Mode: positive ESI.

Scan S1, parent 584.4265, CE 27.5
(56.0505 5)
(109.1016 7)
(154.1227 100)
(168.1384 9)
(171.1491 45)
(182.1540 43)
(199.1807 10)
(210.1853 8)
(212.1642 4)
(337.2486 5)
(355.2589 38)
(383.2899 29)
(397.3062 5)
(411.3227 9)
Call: Fragments with one fitting formula: 168.1384 C10H18NO+, 154.1227 C9H16NO+, 109.1016 C8H13+. Candidate ion formulas, none certain: C31H58N3O7+ (94% of fragment height).

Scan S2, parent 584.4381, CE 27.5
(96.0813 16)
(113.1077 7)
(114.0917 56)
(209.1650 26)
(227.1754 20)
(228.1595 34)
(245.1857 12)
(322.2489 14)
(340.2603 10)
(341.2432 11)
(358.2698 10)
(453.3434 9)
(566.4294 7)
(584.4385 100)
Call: [M+H]+ of C30H57N5O6, probably NCCCCCC(=O)NCCCCCC(=O)NCCCCCC(=O)NCCCCCC(=O)NCCCCCC(=O)O. (p = 0.80).
Chance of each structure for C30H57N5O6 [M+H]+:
- NCCCCCC(=O)NCCCCCC(=O)NCCCCCC(=O)NCCCCCC(=O)NCCCCCC(=O)O (0.80)
- none of these (0.20)
Peaks:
- m/z 96.0813 C6H10N+
- m/z 113.1077 C6H13N2+
- m/z 114.0917 C6H12NO+ (piece *C(=O)CCCCCN)
- m/z 209.1650 C12H21N2O+
- m/z 227.1754 C12H23N2O2+ (piece *C(=O)CCCCCNC(=O)CCCCCN)
- m/z 228.1595 C12H22NO3+ (piece *CCCCCC(=O)NCCCCCC(=O)O)
- m/z 245.1857 C12H25N2O3+ (piece *NCCCCCC(=O)NCCCCCC(=O)O)
- m/z 322.2489 C18H32N3O2+
- m/z 340.2603 C18H34N3O3+ (piece *C(=O)CCCCCNC(=O)CCCCCNC(=O)CCCCCN)
- m/z 341.2432 C18H33N2O4+ (piece *CCCCCC(=O)NCCCCCC(=O)NCCCCCC(=O)O)
- m/z 358.2698 C18H36N3O4+ (piece *NCCCCCC(=O)NCCCCCC(=O)NCCCCCC(=O)O)
- m/z 453.3434 C24H45N4O4+ (piece *C(=O)CCCCCNC(=O)CCCCCNC(=O)CCCCCNC(=O)CCCCCN)
- m/z 566.4294 C30H56N5O5+ loss of H2O
- m/z 584.4385 precursor

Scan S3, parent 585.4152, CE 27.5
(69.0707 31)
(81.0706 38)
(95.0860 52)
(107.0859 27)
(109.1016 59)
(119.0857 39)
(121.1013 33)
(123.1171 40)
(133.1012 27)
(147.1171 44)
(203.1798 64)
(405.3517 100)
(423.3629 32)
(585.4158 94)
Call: Losses from the precursor: C6H10O5 to 423.3629, C6H12O6 to 405.3517. Candidate ion formulas, none certain: C36H57O6+ (95% of fragment height). Under C36H57O6+: fragment formulas: 423.3629 C30H47O+, 405.3517 C30H45+, 203.1798 C15H23+, 147.1171 C11H15+, 133.1012 C10H13+, 123.1171 C9H15+, 121.1013 C9H13+, 119.0857 C9H11+, 109.1016 C8H13+, 107.0859 C8H11+, 95.0860 C7H11+, 81.0706 C6H9+, 69.0707 C5H9+.

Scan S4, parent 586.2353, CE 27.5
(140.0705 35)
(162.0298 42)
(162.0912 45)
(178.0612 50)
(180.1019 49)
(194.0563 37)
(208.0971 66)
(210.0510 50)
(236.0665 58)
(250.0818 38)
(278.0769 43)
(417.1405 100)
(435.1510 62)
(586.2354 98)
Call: Fragments with one fitting formula: 140.0705 C7H10NO2+.

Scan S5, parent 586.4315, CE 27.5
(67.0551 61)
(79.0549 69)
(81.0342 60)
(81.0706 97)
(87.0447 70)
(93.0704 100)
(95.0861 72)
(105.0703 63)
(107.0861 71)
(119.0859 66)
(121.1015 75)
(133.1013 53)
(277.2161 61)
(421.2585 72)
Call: Ion formula probably C32H60NO8+. (p = 0.60).
Peaks:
- m/z 67.0551 C5H7+
- m/z 79.0549 C6H7+
- m/z 81.0342 C5H5O+
- m/z 81.0706 C6H9+
- m/z 87.0447 C4H7O2+
- m/z 93.0704 C7H9+
- m/z 95.0861 C7H11+
- m/z 105.0703 C8H9+
- m/z 107.0861 C8H11+
- m/z 119.0859 C9H11+
- m/z 121.1015 C9H13+
- m/z 133.1013 C10H13+
- m/z 277.2161 C18H29O2+

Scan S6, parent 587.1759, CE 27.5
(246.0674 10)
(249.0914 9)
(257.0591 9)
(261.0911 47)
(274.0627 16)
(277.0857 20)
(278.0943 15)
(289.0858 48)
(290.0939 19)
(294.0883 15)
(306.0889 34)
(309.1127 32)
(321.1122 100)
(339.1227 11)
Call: C29H31O13+; most likely C29H30O13 as [M+H]+. No structure assigned. (p = 0.82).
Peaks:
- m/z 249.0914 C17H13O2+
- m/z 261.0911 C18H13O2+
- m/z 274.0627 C18H10O3+•
- m/z 277.0857 C18H13O3+
- m/z 278.0943 C18H14O3+•
- m/z 289.0858 C19H13O3+
- m/z 290.0939 C19H14O3+•
- m/z 294.0883 C18H14O4+•
- m/z 306.0889 C19H14O4+•
- m/z 309.1127 C19H17O4+
- m/z 321.1122 C20H17O4+
- m/z 339.1227 C20H19O5+

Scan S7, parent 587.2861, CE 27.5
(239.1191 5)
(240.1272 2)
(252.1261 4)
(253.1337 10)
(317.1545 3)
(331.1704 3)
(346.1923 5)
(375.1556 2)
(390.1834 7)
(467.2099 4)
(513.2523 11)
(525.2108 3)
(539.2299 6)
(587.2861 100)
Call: Unassigned.

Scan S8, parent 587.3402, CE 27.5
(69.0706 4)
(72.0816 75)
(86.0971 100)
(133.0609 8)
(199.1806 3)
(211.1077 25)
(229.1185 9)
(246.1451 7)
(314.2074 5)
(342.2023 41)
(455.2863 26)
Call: Ion formula probably C26H47N6O9+. (p = 0.81).
Peaks:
- m/z 69.0706 C5H9+
- m/z 72.0816 C4H10N+
- m/z 86.0971 C5H12N+
- m/z 133.0609 C4H9N2O3+
- m/z 211.1077 C10H15N2O3+
- m/z 229.1185 C10H17N2O4+
- m/z 246.1451 C10H20N3O4+
- m/z 314.2074 C15H28N3O4+
- m/z 342.2023 C16H28N3O5+
- m/z 455.2863 C22H39N4O6+ loss of C4H8N2O3

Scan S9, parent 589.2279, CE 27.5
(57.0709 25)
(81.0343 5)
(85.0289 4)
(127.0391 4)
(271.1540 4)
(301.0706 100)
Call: Ion formula probably C30H37O12+. (p = 0.73).
Peaks:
- m/z 57.0709 C4H9+
- m/z 81.0343 C5H5O+
- m/z 301.0706 C16H13O6+

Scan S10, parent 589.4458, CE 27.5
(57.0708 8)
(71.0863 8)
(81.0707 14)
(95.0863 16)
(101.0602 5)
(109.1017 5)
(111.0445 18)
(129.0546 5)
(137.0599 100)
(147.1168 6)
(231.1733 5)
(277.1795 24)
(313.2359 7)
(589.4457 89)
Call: Ion formula probably C36H61O6+. (p = 0.66).
Peaks:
- m/z 57.0708 C4H9+
- m/z 71.0863 C5H11+
- m/z 81.0707 C6H9+
- m/z 95.0863 C7H11+
- m/z 101.0602 C5H9O2+
- m/z 109.1017 C8H13+
- m/z 111.0445 C6H7O2+
- m/z 129.0546 C6H9O3+
- m/z 137.0599 C8H9O2+
- m/z 147.1168 C11H15+
- m/z 277.1795 C17H25O3+
- m/z 589.4457 precursor

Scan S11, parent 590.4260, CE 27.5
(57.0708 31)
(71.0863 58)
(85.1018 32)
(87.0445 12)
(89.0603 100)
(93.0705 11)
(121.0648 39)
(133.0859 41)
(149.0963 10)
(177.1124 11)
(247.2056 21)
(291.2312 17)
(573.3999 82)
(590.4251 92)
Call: [M+NH4]+ of C31H56O9; a weak lead is CCCCCCCCCc1ccc(OCCOCCOCCOCCOCCOCCOCCOCCO)cc1 or something close to it. Class: Phenol ethers. (p = 0.52).
Chance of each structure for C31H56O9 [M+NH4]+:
- CCCCCCCCCc1ccc(OCCOCCOCCOCCOCCOCCOCCOCCO)cc1 (0.42)
- CCCCCCC(C)(C)c1ccc(OCCOCCOCCOCCOCCOCCOCCOCCO)cc1 (0.07)
- CCC(C)CCC(CC)c1ccc(OCCOCCOCCOCCOCCOCCOCCOCCO)cc1 (0.03)
- none of these (0.48)
Peaks:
- m/z 57.0708 C4H9+
- m/z 71.0863 C5H11+
- m/z 85.1018 C6H13+
- m/z 87.0445 C4H7O2+
- m/z 93.0705 C7H9+
- m/z 121.0648 C8H9O+
- m/z 149.0963 C10H13O+
- m/z 247.2056 C17H27O+
- m/z 573.3999 C31H57O9+ loss of NH3
- m/z 590.4251 precursor

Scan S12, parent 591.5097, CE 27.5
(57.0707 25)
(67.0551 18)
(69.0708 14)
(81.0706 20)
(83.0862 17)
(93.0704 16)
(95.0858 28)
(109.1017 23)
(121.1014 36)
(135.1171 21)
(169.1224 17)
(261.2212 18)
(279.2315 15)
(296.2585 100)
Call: Ion formula probably C36H67N2O4+. (p = 0.50).
Peaks:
- m/z 57.0707 C4H9+
- m/z 67.0551 C5H7+
- m/z 69.0708 C5H9+
- m/z 81.0706 C6H9+
- m/z 83.0862 C6H11+
- m/z 93.0704 C7H9+
- m/z 95.0858 C7H11+
- m/z 109.1017 C8H13+
- m/z 121.1014 C9H13+
- m/z 135.1171 C10H15+
- m/z 169.1224 C10H17O2+
- m/z 261.2212 C18H29O+
- m/z 279.2315 C18H31O2+
- m/z 296.2585 C18H34NO2+

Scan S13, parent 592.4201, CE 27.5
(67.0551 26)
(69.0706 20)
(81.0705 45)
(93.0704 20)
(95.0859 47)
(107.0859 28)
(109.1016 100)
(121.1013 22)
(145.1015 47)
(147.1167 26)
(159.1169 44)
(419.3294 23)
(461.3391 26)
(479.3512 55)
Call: Ion formula probably C34H58NO7+. (p = 0.83).
Peaks:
- m/z 67.0551 C5H7+
- m/z 69.0706 C5H9+
- m/z 81.0705 C6H9+
- m/z 93.0704 C7H9+
- m/z 95.0859 C7H11+
- m/z 107.0859 C8H11+
- m/z 109.1016 C8H13+
- m/z 121.1013 C9H13+
- m/z 145.1015 C11H13+
- m/z 147.1167 C11H15+
- m/z 159.1169 C12H15+
- m/z 479.3512 C32H47O3+ loss of C2H11NO4

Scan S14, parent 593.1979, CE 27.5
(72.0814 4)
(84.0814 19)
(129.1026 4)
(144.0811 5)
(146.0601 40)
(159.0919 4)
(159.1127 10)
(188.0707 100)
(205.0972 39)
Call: Candidate ion formulas, none certain: C27H33N2O13+ (95% of fragment height). Under C27H33N2O13+: fragments: 205.0972 C11H13N2O2+, 188.0707 C11H10NO2+, 159.1127 C7H15N2O2+, 146.0601 C9H8NO+, 144.0811 C10H10N+, 84.0814 C5H10N+, 72.0814 C4H10N+.

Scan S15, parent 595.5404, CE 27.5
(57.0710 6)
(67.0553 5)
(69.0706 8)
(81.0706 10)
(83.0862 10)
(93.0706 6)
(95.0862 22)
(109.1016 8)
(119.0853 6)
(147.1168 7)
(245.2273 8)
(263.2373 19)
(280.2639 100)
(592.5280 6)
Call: Ion formula probably C36H71N2O4+. (p = 0.81).
Peaks:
- m/z 67.0553 C5H7+
- m/z 69.0706 C5H9+
- m/z 81.0706 C6H9+
- m/z 83.0862 C6H11+
- m/z 93.0706 C7H9+
- m/z 95.0862 C7H11+
- m/z 109.1016 C8H13+
- m/z 119.0853 C9H11+
- m/z 147.1168 C11H15+
- m/z 245.2273 C18H29+
- m/z 263.2373 C18H31O+
- m/z 280.2639 C18H34NO+

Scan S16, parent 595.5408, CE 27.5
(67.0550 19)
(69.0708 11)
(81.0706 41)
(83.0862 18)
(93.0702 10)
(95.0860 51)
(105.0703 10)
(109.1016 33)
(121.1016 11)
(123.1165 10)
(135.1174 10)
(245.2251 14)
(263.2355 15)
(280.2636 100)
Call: Ion formula probably C36H71N2O4+. (p = 0.81).
Peaks:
- m/z 67.0550 C5H7+
- m/z 69.0708 C5H9+
- m/z 81.0706 C6H9+
- m/z 83.0862 C6H11+
- m/z 93.0702 C7H9+
- m/z 95.0860 C7H11+
- m/z 105.0703 C8H9+
- m/z 109.1016 C8H13+
- m/z 121.1016 C9H13+
- m/z 123.1165 C9H15+
- m/z 135.1174 C10H15+
- m/z 280.2636 C18H34NO+

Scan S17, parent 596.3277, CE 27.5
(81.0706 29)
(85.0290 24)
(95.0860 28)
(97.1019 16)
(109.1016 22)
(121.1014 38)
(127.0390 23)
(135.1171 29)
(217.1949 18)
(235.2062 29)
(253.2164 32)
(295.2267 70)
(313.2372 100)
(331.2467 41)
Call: Ion formula probably C27H50NO13+. (p = 0.79).
Peaks:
- m/z 81.0706 C6H9+
- m/z 85.0290 C4H5O2+
- m/z 95.0860 C7H11+
- m/z 97.1019 C7H13+
- m/z 109.1016 C8H13+
- m/z 121.1014 C9H13+
- m/z 127.0390 C6H7O3+
- m/z 135.1171 C10H15+
- m/z 217.1949 C16H25+
- m/z 235.2062 C16H27O+
- m/z 253.2164 C16H29O2+
- m/z 295.2267 C18H31O3+
- m/z 313.2372 C18H33O4+

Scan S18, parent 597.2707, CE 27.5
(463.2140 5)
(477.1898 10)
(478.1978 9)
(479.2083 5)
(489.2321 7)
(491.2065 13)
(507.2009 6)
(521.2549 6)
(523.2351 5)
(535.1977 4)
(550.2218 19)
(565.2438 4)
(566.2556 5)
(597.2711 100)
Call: Ion formula probably C34H37N4O6+. (p = 0.60).
Chance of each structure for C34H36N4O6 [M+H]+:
- C=CC1=C(C)C(C=c2[nH]c(=Cc3[nH]c(C=C4NC(=O)C(C)=C4C=C)cc3CCC(=O)OC)c(CCC(=O)OC)c2C)=NC1=O (0.09)
- C=CC1=C(C)C(C=c2cc(CCC(=O)OC)c(=Cc3[nH]c(C=C4NC(=O)C(C)=C4C=C)c(C)c3CCC(=O)OC)[nH]2)=NC1=O (0.07)
- CCC1=C(C)c2cc3[nH]c(c4c5[nH]c(cc6nc(cc1n2)C(=O)C6(C)CC)c(C)c5C(=O)OC4=O)C(CCC(=O)OC)C3C (0.04)
- none of these (0.80)
Peaks:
- m/z 477.1898 C26H27N3O6+•
- m/z 478.1978 C26H28N3O6+ loss of C8H9N
- m/z 479.2083 C29H27N4O3+ loss of C5H10O3
- m/z 489.2321 C33H31NO3+•
- m/z 491.2065 C27H29N3O6+•
- m/z 521.2549 C32H33N4O3+ loss of C2H4O3
- m/z 523.2351 C31H31N4O4+ loss of C3H6O2
- m/z 535.1977 C31H27N4O5+ loss of C3H10O
- m/z 565.2438 C33H33N4O5+ loss of CH4O
- m/z 597.2711 precursor

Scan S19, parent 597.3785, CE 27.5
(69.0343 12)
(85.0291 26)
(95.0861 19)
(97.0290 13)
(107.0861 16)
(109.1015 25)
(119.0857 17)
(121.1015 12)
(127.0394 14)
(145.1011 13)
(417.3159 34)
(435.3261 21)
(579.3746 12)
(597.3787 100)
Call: Ion formula probably C36H53O7+. (p = 0.72).
Peaks:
- m/z 69.0343 C4H5O+
- m/z 85.0291 C4H5O2+
- m/z 95.0861 C7H11+
- m/z 97.0290 C5H5O2+
- m/z 107.0861 C8H11+
- m/z 109.1015 C8H13+
- m/z 119.0857 C9H11+
- m/z 121.1015 C9H13+
- m/z 127.0394 C6H7O3+
- m/z 145.1011 C11H13+
- m/z 417.3159 C30H41O+ loss of C6H12O6
- m/z 435.3261 C30H43O2+ loss of C6H10O5
- m/z 597.3787 precursor

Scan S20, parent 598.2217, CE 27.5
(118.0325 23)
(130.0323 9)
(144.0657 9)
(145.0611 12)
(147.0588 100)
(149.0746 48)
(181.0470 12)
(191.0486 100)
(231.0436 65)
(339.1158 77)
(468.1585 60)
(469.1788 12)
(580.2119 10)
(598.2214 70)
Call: Losses from the precursor: C5H7NO3 to 469.1788. Fragments with one fitting formula: 145.0611 C5H9N2O3+, 144.0657 C6H10NO3+. Candidate ion formulas, none certain: C30H36N3O8S+ (94% of fragment height).

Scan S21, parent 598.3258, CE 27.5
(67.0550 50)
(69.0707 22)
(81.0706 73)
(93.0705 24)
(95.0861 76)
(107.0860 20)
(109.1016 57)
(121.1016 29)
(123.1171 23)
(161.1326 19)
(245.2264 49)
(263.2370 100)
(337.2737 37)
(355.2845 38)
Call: Tentatively the lipid SQMG 18:2 (C27H48O11S, [M+NH4]+). (p = 0.57).
Peaks:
- m/z 67.0550 C5H7+
- m/z 69.0707 C5H9+
- m/z 81.0706 C6H9+
- m/z 93.0705 C7H9+
- m/z 95.0861 C7H11+
- m/z 107.0860 C8H11+
- m/z 109.1016 C8H13+
- m/z 121.1016 C9H13+
- m/z 123.1171 C9H15+
- m/z 161.1326 C12H17+
- m/z 245.2264 C18H29+
- m/z 263.2370 C18H31O+
- m/z 337.2737 C21H37O3+
- m/z 355.2845 C21H39O4+

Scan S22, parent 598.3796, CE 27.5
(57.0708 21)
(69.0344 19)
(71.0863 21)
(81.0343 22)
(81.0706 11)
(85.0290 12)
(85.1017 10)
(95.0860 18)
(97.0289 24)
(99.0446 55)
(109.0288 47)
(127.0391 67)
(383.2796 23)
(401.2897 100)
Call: [M+NH4]+ of C28H52O12; a weak lead is alpha,alpha'-Trehalose 6-palmitate, CCCCCCCCCCCCCCCC(=O)OCC1OC(OC2OC(CO)C(O)C(O)C2O)C(O)C(O)C1O or something close to it. (p = 0.50).
Peaks:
- m/z 57.0708 C4H9+
- m/z 69.0344 C4H5O+
- m/z 71.0863 C5H11+
- m/z 81.0343 C5H5O+
- m/z 81.0706 C6H9+
- m/z 85.0290 C4H5O2+
- m/z 85.1017 C6H13+
- m/z 95.0860 C7H11+
- m/z 97.0289 C5H5O2+
- m/z 99.0446 C5H7O2+
- m/z 109.0288 C6H5O2+
- m/z 127.0391 C6H7O3+
- m/z 401.2897 C22H41O6+ loss of C6H15NO6

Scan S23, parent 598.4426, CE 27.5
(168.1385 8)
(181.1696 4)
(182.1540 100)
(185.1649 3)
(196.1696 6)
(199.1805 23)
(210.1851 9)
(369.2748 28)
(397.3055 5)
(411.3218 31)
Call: Fragments with one fitting formula: 168.1385 C10H18NO+. Candidate ion formulas, none certain: C32H60N3O7+ (97% of fragment height).

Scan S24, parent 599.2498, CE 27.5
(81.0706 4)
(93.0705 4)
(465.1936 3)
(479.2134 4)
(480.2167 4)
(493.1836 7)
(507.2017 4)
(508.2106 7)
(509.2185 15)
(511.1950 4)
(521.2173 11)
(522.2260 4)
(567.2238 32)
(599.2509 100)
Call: Losses from the precursor: CH4O to 567.2238. Fragments with one fitting formula: 93.0705 C7H9+, 81.0706 C6H9+. Candidate ion formulas, none certain: C33H35N4O7+ (84% of fragment height).

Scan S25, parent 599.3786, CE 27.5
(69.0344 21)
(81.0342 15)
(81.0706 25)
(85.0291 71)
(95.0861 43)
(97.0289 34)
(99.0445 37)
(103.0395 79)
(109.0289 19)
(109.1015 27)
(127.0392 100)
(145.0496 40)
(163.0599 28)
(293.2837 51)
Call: Ion formula probably C32H55O10+. (p = 0.82).
Peaks:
- m/z 69.0344 C4H5O+
- m/z 81.0342 C5H5O+
- m/z 81.0706 C6H9+
- m/z 85.0291 C4H5O2+
- m/z 95.0861 C7H11+
- m/z 97.0289 C5H5O2+
- m/z 99.0445 C5H7O2+
- m/z 103.0395 C4H7O3+
- m/z 109.0289 C6H5O2+
- m/z 109.1015 C8H13+
- m/z 127.0392 C6H7O3+
- m/z 145.0496 C6H9O4+
- m/z 163.0599 C6H11O5+
- m/z 293.2837 C20H37O+

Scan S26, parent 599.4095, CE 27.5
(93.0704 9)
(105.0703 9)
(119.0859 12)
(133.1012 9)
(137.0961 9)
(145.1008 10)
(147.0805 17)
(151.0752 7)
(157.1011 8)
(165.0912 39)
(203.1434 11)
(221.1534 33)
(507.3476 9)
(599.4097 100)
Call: Ion formula probably C40H55O4+. (p = 0.81).
Peaks:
- m/z 93.0704 C7H9+
- m/z 105.0703 C8H9+
- m/z 119.0859 C9H11+
- m/z 133.1012 C10H13+
- m/z 137.0961 C9H13O+
- m/z 145.1008 C11H13+
- m/z 147.0805 C10H11O+
- m/z 151.0752 C9H11O2+
- m/z 157.1011 C12H13+
- m/z 165.0912 C10H13O2+
- m/z 203.1434 C14H19O+
- m/z 221.1534 C14H21O2+
- m/z 507.3476 C33H47O4+ loss of C7H8
- m/z 599.4097 precursor

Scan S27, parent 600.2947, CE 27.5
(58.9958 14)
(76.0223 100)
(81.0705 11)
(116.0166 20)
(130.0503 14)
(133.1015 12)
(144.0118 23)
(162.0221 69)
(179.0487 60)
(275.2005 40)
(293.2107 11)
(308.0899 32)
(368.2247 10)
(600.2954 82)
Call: Ion formula probably C28H46N3O9S+. (p = 0.86).
Peaks:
- m/z 58.9958 C2H3S+
- m/z 76.0223 C2H6NS+
- m/z 81.0705 C6H9+
- m/z 116.0166 C4H6NOS+
- m/z 130.0503 C5H8NO3+
- m/z 133.1015 C10H13+
- m/z 144.0118 C5H6NO2S+
- m/z 162.0221 C5H8NO3S+
- m/z 275.2005 C18H27O2+
- m/z 293.2107 C18H29O3+
- m/z 308.0899 C15H16O7+•
- m/z 368.2247 C20H34NO3S+
- m/z 600.2954 precursor

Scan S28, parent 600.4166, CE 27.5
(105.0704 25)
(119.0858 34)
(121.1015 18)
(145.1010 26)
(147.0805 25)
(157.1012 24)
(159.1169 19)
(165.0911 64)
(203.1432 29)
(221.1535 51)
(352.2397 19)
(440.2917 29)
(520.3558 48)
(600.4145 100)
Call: Fragments with one fitting formula: 159.1169 C12H15+, 157.1012 C12H13+, 145.1010 C11H13+, 121.1015 C9H13+, 119.0858 C9H11+, 105.0704 C8H9+. Candidate ion formulas, none certain: C36H59NO4P+ (96% of fragment height).

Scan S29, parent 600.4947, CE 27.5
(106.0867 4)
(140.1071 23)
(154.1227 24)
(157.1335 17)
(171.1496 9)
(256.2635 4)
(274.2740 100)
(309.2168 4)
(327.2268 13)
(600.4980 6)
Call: Fragments with one fitting formula: 171.1496 C9H19N2O+, 157.1335 C8H17N2O+, 154.1227 C9H16NO+, 140.1071 C8H14NO+. Candidate ion formulas, none certain: C33H66N3O6+ (87% of fragment height).

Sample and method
Organism listed for the study: Astragalus membranaceus
Instrument: Q Exactive
Title: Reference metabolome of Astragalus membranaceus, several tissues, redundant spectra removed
